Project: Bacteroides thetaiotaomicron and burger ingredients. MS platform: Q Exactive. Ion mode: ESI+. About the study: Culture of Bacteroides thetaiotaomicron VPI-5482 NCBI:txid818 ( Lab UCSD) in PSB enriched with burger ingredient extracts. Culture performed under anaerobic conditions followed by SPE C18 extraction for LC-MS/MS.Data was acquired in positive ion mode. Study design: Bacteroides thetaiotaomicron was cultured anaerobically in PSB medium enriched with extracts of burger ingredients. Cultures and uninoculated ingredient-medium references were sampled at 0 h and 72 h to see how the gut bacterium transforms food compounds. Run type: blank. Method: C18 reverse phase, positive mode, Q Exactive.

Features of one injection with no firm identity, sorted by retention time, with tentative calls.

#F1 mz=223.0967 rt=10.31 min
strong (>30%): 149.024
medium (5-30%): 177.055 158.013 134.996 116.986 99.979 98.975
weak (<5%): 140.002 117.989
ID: Tentatively Diethyl phthalate, CCOC(=O)c1ccccc1C(=O)OCC or a related isomer (C12H14O4, [M+H]+). Class: Benzene and substituted derivatives. Estimated probability 0.58.
Ranked candidates for C12H14O4 [M+H]+: Diethyl phthalate, CCOC(=O)c1ccccc1C(=O)OCC (45%); Monobutyl phthalate, CCCCOC(=O)c1ccccc1C(=O)O (6%); not listed (49%)
Fragment ions: 149.024 = C8H5O3+ loss of C4H10O; 177.055 = C10H9O3+ loss of C2H6O

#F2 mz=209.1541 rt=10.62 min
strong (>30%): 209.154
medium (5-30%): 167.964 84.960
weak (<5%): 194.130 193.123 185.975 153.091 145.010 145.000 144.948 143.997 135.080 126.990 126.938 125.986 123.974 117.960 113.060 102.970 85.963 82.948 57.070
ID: Ion formula probably C13H21O2+.

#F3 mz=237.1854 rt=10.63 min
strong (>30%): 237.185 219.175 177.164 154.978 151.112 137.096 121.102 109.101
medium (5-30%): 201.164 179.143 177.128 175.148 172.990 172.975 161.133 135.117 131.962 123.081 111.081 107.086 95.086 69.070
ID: Mass differences fit H2O to 219.175, 2 H2O to 201.164, C2H4O2 to 177.164. Fragments with one fitting formula: 161.133 C12H17+, 137.096 C9H13O+, 135.117 C10H15+, 123.081 C8H11O+, 121.102 C9H13+, 111.081 C7H11O+, 109.101 C8H13+, 107.086 C8H11+, 95.086 C7H11+, 69.070 C5H9+.

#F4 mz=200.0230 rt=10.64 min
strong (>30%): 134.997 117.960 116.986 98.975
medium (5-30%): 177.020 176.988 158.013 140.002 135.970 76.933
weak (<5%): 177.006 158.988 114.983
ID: Reads as inorganic or metal-containing ion. Estimated probability 0.80.

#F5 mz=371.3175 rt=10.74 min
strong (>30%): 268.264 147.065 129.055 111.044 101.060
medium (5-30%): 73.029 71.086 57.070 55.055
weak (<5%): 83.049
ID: [M+H]+ of C22H42O4, probably Di(2-ethylhexyl) adipate, CCCCC(CC)COC(=O)CCCCC(=O)OCC(CC)CCCC. Estimated probability 0.84.
Ranked candidates for C22H42O4 [M+H]+: Di(2-ethylhexyl) adipate, CCCCC(CC)COC(=O)CCCCC(=O)OCC(CC)CCCC (84%); Dioctyl adipate, CCCCCCCCOC(=O)CCCCC(=O)OCCCCCCCC (5%); not listed (11%)
Fragment ions: 55.055 = C4H7+; 57.070 = C4H9+; 71.086 = C5H11+; 73.029 = C3H5O2+; 83.049 = C5H7O+; 101.060 = C5H9O2+; 111.044 = C6H7O2+; 129.055 = C6H9O3+; 147.065 = C6H11O4+

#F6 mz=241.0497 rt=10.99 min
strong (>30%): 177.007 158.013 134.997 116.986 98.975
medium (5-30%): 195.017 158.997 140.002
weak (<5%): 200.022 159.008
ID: Likely calcium adduct ion: CaC8H13N2O4+. Estimated probability 0.88.

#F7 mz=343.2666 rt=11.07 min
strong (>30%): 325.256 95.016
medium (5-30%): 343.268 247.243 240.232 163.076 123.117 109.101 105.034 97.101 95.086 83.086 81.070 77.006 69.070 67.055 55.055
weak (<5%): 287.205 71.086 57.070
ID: Ion formula probably C20H39O2S+. A better scan would help confirm this. Estimated probability 0.71.
Fragment ions: 55.055 = C4H7+; 57.070 = C4H9+; 67.055 = C5H7+; 69.070 = C5H9+; 71.086 = C5H11+; 77.006 = C2H5OS+; 81.070 = C6H9+; 83.086 = C6H11+; 95.016 = C2H7O2S+; 95.086 = C7H11+; 97.101 = C7H13+; 109.101 = C8H13+; 123.117 = C9H15+; 247.243 = C18H31+ loss of C2H8O2S; 287.205 = C16H31O2S+ loss of C4H8; 325.256 = C20H37OS+ loss of H2O; 343.268 = C20H39O2S+ precursor

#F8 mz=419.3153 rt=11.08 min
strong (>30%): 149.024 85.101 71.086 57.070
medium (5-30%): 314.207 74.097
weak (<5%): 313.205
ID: Ion C26H43O4+, likely [M+H]+ of C26H42O4; structure open. Class: Benzene and substituted derivatives. Estimated probability 0.97.
Ranked candidates for C26H42O4 [M+H]+: Diisononyl phthalate, CC(C)CCCCCCOC(=O)c1ccccc1C(=O)OCCCCCCC(C)C (30%); Bis(3,5,5-trimethylhexyl) phthalate, CC(CCOC(=O)c1ccccc1C(=O)OCCC(C)CC(C)(C)C)CC(C)(C)C (5%); bis(2,4-dimethylheptyl) benzene-1,2-dicarboxylate, CCCC(C)CC(C)COC(=O)c1ccccc1C(=O)OCC(C)CC(C)CCC (3%); not listed (62%)
Fragment ions: 57.070 = C4H9+; 71.086 = C5H11+; 85.101 = C6H13+; 149.024 = C8H5O3+

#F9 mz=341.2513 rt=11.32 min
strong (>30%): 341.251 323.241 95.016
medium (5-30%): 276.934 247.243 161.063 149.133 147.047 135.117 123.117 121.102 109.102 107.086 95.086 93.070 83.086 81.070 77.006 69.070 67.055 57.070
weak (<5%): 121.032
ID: Mass differences fit H2O to 323.241. Fragments with one fitting formula: 149.133 C11H17+, 135.117 C10H15+, 123.117 C9H15+, 121.102 C9H13+, 109.102 C8H13+, 107.086 C8H11+, 95.086 C7H11+, 93.070 C7H9+, 83.086 C6H11+, 81.070 C6H9+, 69.070 C5H9+, 67.055 C5H7+, 57.070 C4H9+. Formula candidates: C20H37O2S+ (score 0.41, explains 92%).

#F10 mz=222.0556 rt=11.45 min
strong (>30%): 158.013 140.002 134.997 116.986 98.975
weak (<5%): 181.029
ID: Likely calcium adduct ion: CaC8H12N3O2+. Estimated probability 0.70.

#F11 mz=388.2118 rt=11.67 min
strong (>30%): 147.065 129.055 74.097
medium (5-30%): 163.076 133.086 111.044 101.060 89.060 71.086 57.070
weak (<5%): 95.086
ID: Ion formula probably C22H30NO5+. Estimated probability 0.66.
Fragment ions: 57.070 = C4H9+; 71.086 = C5H11+; 74.097 = C4H12N+; 95.086 = C7H11+; 101.060 = C5H9O2+; 111.044 = C6H7O2+; 129.055 = C6H9O3+; 147.065 = C6H11O4+; 163.076 = C10H11O2+

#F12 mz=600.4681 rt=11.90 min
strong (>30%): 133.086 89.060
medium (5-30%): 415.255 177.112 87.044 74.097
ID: [M+NH4]+ of C30H62O10; probably Polidocanol, CCCCCCCCCCCCOCCOCCOCCOCCOCCOCCOCCOCCOCCO or a near isomer. Class: Organooxygen compounds. Estimated probability 0.87.
Ranked candidates for C30H62O10 [M+NH4]+: Polidocanol, CCCCCCCCCCCCOCCOCCOCCOCCOCCOCCOCCOCCOCCO (87%); not listed (13%)
Fragment ions: 87.044 = C4H7O2+; 89.060 = C4H9O2+; 133.086 = C6H13O3+; 177.112 = C8H17O4+; 415.255 = C18H39O10+ loss of C12H27N

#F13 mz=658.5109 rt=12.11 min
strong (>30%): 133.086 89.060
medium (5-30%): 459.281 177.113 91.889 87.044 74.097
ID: Ion C33H72NO11+, likely [M+NH4]+ of C33H68O11; structure open. Class: Organooxygen compounds. Estimated probability 0.78.
Ranked candidates for C33H68O11 [M+NH4]+: C13-Alcohol-10-ethoxylate, CCCCCCCCCCCCCOCCOCCOCCOCCOCCOCCOCCOCCOCCOCCO (23%); CCCCCCCCCCCC(C)OCCOCCOCCOCCOCCOCCOCCOCCOCCOCCO (20%); CC(C)CCCCCCCCCCOCCOCCOCCOCCOCCOCCOCCOCCOCCOCCO (5%); not listed (52%)
Fragment ions: 87.044 = C4H7O2+; 89.060 = C4H9O2+; 133.086 = C6H13O3+; 177.113 = C8H17O4+; 459.281 = C20H43O11+ loss of C13H29N

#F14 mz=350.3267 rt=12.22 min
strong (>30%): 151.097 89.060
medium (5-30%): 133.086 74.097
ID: Tentatively 2-[2-(2-tridecoxyethoxy)ethoxy]ethanol, CCCCCCCCCCCCCOCCOCCOCCO or a related isomer (C19H40O4, [M+NH4]+). Class: Organooxygen compounds. Estimated probability 0.66.
Ranked candidates for C19H40O4 [M+NH4]+: 2-[2-(2-tridecoxyethoxy)ethoxy]ethanol, CCCCCCCCCCCCCOCCOCCOCCO (66%); 2-[2-(2-tridecan-2-yloxyethoxy)ethoxy]ethanol, CCCCCCCCCCCC(C)OCCOCCOCCO (3%); not listed (31%)
Fragment ions: 151.097 = C6H15O4+ loss of C13H29N

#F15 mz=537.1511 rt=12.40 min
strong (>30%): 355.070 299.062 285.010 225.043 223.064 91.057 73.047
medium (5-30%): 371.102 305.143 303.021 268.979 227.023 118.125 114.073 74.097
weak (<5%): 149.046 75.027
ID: Reads as siloxane background ion. Estimated probability 0.95.

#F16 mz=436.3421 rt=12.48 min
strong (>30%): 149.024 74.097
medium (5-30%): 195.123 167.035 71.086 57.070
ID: Ion formula probably C26H46NO4+. The call may need more than this one scan. Estimated probability 0.77.
Fragment ions: 57.070 = C4H9+; 71.086 = C5H11+; 149.024 = C8H5O3+; 167.035 = C8H7O4+

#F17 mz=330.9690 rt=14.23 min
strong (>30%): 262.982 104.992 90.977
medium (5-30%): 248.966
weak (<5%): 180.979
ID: Reads as inorganic or metal-containing ion. Estimated probability 0.65.

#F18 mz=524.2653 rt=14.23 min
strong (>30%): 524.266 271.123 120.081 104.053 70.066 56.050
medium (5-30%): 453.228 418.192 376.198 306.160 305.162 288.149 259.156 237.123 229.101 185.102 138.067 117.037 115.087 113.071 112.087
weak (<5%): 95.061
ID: Tentatively Met-Arg-Phe-Ala acetate salt, CSCCC(N)C(=O)NC(CCCN=C(N)N)C(=O)NC(Cc1ccccc1)C(=O)NC(C)C(=O)O or a related isomer (C23H37N7O5S, [M+H]+). Class: Polypeptides. Estimated probability 0.52.
Ranked candidates for C23H37N7O5S [M+H]+: Met-Arg-Phe-Ala acetate salt, CSCCC(N)C(=O)NC(CCCN=C(N)N)C(=O)NC(Cc1ccccc1)C(=O)NC(C)C(=O)O (13%); not listed (87%)
Fragment ions: 56.050 = C3H6N+; 70.066 = C4H8N+; 95.061 = C5H7N2+; 104.053 = C4H10NS+; 112.087 = C5H10N3+; 113.071 = C5H9N2O+; 115.087 = C5H11N2O+; 117.037 = C5H9OS+; 120.081 = C8H10N+; 138.067 = C6H8N3O+; 237.123 = C12H17N2O3+; 259.156 = C14H19N4O+; 305.162 = C15H21N4O3+; 306.160 = C11H24N5O3S+; 376.198 = C18H26N5O4+ loss of C5H12N2OS; 418.192 = C20H28N5O3S+ loss of C3H10N2O2; 453.228 = C20H33N6O4S+ loss of C3H5NO; 524.266 = C23H38N7O5S+ precursor

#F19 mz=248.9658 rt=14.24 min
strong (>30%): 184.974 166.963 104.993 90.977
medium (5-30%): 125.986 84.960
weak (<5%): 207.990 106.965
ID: Reads as inorganic or metal-containing ion. Estimated probability 0.80.

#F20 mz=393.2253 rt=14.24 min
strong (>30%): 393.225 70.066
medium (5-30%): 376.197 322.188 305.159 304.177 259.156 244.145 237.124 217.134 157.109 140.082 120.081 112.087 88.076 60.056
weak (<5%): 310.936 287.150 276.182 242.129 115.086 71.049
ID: [M+H]+ of C18H28N6O4; probably CC(NC(=O)C(Cc1ccccc1)NC(=O)C(N)CCCN=C(N)N)C(=O)O or a near isomer. Estimated probability 0.71.
Ranked candidates for C18H28N6O4 [M+H]+: CC(NC(=O)C(Cc1ccccc1)NC(=O)C(N)CCCN=C(N)N)C(=O)O (71%); not listed (29%)
Fragment ions: 70.066 = C4H8N+; 71.049 = C4H7O+; 88.076 = C4H10NO+; 112.087 = C5H10N3+; 115.086 = C5H11N2O+; 120.081 = C8H10N+; 140.082 = C6H10N3O+; 157.109 = C6H13N4O+; 217.134 = C13H17N2O+ loss of C5H12N4O3; 237.124 = C12H17N2O3+ loss of C6H12N4O; 242.129 = C14H16N3O+ loss of C4H13N3O3; 244.145 = C14H18N3O+ loss of C4H11N3O3; 259.156 = C14H19N4O+ loss of C4H10N2O3; 276.182 = C14H22N5O+ loss of C4H7NO3; 287.150 = C15H19N4O2+ loss of C3H10N2O2; 304.177 = C15H22N5O2+ loss of C3H7NO2; 322.188 = C15H24N5O3+ loss of C3H5NO; 376.197 = C18H26N5O4+ loss of NH3; 393.225 = C18H29N6O4+ precursor

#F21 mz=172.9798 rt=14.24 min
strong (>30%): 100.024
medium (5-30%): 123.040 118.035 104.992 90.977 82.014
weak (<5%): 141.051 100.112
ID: Likely salt cluster ion: C3H4O4Na3+. A better scan would help confirm this. Estimated probability 0.95.

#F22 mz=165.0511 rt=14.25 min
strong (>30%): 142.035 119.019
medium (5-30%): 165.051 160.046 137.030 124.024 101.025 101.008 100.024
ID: Likely magnesium adduct ion: MgC6H9N2O2+. Estimated probability 0.80.
